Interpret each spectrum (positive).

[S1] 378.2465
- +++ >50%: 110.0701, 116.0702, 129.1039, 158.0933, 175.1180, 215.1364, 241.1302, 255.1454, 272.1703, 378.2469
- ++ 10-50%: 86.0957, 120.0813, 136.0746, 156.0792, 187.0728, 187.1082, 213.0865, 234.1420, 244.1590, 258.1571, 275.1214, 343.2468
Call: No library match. Formula: undetermined. Low-mass fragments fit 116.0702 C5H10NO2+, 86.0957 C5H12N+. Often a marker: 86.0957 (leucine or isoleucine immonium); isomers are possible. Elutes at 2.9 min.

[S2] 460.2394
- +++ >50%: 215.1393 [C10H19N2O3+], 229.1545 [C11H21N2O3+]
- ++ 10-50%: 120.0797 [C8H10N+], 129.1021 [C6H13N2O+], 136.0733, 173.0916 [C7H13N2O3+], 187.1087, 197.1258 [C8H15N5O+•], 201.0848 [C6H11N5O3+•], 201.1210, 213.0838, 217.0796 [C6H11N5O4+•], 229.1161 [C8H15N5O3+•], 230.0785, 230.1192, 231.0961 [C9H15N2O5+], 243.1266, 245.0777, 247.1080 [C13H15N2O3+], 247.1357, 343.1598 [C14H23N4O6+], 458.3030
Call: Ion formula probably C19H34N5O8+. The call may need more than this one scan. Estimated probability 0.59. Elutes at 2.9 min.

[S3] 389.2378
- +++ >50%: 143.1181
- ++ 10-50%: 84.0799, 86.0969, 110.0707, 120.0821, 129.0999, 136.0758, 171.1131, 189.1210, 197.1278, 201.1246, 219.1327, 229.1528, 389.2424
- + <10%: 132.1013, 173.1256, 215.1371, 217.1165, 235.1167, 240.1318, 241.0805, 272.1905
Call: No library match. Formula: undetermined. Low-mass fragments fit 143.1181 C7H15N2O+, 136.0758 C8H10NO+, 132.1013 C6H14NO2+, 110.0707 C5H8N3+, 86.0969 C5H12N+, 84.0799 C5H10N+. Often a marker: 136.0758 (tyrosine immonium), 110.0707 (histidine immonium), 86.0969 (leucine or isoleucine immonium); isomers are possible. Elutes at 2.9 min.

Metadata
Species: Homo sapiens
Mass spectrometer: maXis
Extract: ethyl acetate and methanol
Clinical group: cystic fibrosis
Method: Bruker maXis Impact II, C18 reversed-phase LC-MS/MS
Material: sputum
Study: Longitudinal CF Sputum Samples
